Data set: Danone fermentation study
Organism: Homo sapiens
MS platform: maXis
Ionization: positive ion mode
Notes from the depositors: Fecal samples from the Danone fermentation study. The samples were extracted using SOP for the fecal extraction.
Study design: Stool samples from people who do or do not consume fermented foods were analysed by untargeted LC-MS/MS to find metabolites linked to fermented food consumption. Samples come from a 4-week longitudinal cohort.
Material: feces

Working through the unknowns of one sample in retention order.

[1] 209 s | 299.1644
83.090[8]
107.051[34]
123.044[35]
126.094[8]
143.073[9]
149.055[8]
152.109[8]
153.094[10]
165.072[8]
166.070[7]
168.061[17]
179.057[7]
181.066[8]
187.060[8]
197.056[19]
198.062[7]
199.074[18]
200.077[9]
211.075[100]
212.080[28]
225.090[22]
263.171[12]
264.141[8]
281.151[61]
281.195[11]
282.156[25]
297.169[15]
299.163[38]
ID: Composition C19H23O3+; not identified further.

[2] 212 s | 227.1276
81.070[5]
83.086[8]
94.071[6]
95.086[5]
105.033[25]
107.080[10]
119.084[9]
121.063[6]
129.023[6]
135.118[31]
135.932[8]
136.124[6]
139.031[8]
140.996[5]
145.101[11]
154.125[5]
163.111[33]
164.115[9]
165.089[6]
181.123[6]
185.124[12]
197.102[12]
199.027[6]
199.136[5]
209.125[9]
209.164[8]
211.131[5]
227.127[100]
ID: Composition C12H19O4+; not identified further.

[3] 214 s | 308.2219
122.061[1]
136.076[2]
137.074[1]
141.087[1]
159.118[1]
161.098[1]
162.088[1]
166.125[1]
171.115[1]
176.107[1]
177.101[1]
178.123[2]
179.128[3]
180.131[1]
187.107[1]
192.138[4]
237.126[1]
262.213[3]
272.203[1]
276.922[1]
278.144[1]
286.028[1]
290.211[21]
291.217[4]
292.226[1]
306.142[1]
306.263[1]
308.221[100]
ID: Likely formula C18H29NO3 ([M+H]+, ion C18H30NO3+). A better scan would help confirm this.
Structure candidates for C18H29NO3 [M+H]+, most likely first: 34% O=C(O)CC1(CN2CC3(CCCCC3)CC2=O)CCCCC1; 66% other
Peak assignments: m/z 136.076 C8H10NO+; m/z 178.123 C11H16NO+; m/z 192.138 C12H18NO+; m/z 290.211 C18H28NO2+ (H2O lost); m/z 308.221 C18H30NO3+ precursor

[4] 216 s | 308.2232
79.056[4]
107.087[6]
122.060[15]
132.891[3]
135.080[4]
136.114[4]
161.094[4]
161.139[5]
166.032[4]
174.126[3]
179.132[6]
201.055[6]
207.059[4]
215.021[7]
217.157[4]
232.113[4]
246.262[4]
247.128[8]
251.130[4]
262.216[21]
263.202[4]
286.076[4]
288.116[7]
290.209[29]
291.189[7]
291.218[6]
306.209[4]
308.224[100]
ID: Best ion formula, uncertain: C18H30NO3+.

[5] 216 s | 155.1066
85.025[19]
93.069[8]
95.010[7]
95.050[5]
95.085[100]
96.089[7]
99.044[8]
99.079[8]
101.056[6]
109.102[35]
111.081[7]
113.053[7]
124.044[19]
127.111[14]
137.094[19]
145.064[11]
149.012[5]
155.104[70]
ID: Losses from the precursor: CO to 127.111, C2H4O2 to 95.085. By mass alone: 111.081 C7H11O+, 95.085 C7H11+, 93.069 C7H9+. No confident formula. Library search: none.

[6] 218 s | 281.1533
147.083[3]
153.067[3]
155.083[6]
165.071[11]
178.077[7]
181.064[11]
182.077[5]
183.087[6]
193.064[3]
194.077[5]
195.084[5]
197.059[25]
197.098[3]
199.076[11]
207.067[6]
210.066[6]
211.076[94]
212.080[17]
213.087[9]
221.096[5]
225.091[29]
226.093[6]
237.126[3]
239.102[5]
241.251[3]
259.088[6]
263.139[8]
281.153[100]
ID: Composition C19H21O2+; not identified further. A better scan would help confirm this.
Structure candidates for C19H20O2 [M+H]+, most likely first: 28% 4-O-Methylhonokiol, C=CCc1ccc(O)c(-c2ccc(OC)c(CC=C)c2)c1; 10% 1-methoxy-2-(4-prop-2-enoxyphenyl)-4-prop-2-enylbenzene, C=CCOc1ccc(-c2cc(CC=C)ccc2OC)cc1; 4% 4-(4-methoxy-3-prop-2-enylphenyl)-2-prop-2-enylphenol, C=CCc1cc(-c2ccc(OC)c(CC=C)c2)ccc1O; 4% [1,1'-Biphenyl]-4-ol, 2'-methoxy-3,5'-di-2-propenyl-, C=CCc1ccc(OC)c(-c2ccc(O)c(CC=C)c2)c1; 3% 2-(2-methoxy-5-prop-2-enylphenyl)-4-prop-2-enylphenol, C=CCc1ccc(O)c(-c2cc(CC=C)ccc2OC)c1; 51% other
Peak assignments: m/z 181.064 C13H9O+; m/z 197.059 C13H9O2+ (C6H12 lost); m/z 199.076 C13H11O2+ (C6H10 lost); m/z 211.076 C14H11O2+ (C5H10 lost); m/z 221.096 C16H13O+ (C3H8O lost); m/z 225.091 C15H13O2+ (C4H8 lost); m/z 281.153 C19H21O2+ precursor

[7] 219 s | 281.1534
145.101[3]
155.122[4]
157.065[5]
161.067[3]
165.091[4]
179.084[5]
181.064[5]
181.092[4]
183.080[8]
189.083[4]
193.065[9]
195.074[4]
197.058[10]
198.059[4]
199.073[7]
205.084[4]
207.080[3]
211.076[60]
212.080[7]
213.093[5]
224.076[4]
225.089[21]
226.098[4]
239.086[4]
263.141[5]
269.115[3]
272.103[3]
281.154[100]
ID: Likely formula C19H20O2 ([M+H]+, ion C19H21O2+). A better scan would help confirm this.
Structure candidates for C19H20O2 [M+H]+, most likely first: 30% Oc1ccc2cc1Oc1ccc(cc1)CCCC=CCC2; 70% other
Peak assignments: m/z 145.101 C11H13+; m/z 157.065 C11H9O+; m/z 165.091 C10H13O2+; m/z 179.084 C14H11+; m/z 181.064 C13H9O+; m/z 183.080 C13H11O+ (C6H10O lost); m/z 193.065 C14H9O+ (C5H12O lost); m/z 207.080 C15H11O+ (C4H10O lost); m/z 211.076 C14H11O2+ (C5H10 lost); m/z 281.154 C19H21O2+ precursor

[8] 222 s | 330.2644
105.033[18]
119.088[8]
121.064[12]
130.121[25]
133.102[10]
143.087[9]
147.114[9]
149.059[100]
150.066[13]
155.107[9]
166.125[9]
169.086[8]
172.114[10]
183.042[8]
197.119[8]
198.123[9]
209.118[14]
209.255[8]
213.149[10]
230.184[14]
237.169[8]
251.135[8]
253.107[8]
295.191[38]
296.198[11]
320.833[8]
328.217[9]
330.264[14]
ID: Composition C18H36NO4+; not identified further. A better scan would help confirm this.
Peak assignments: m/z 105.033 C7H5O+; m/z 121.064 C8H9O+; m/z 133.102 C10H13+; m/z 149.059 C9H9O2+; m/z 155.107 C9H15O2+; m/z 169.086 C9H13O3+; m/z 213.149 C12H21O3+; m/z 330.264 C18H36NO4+ precursor
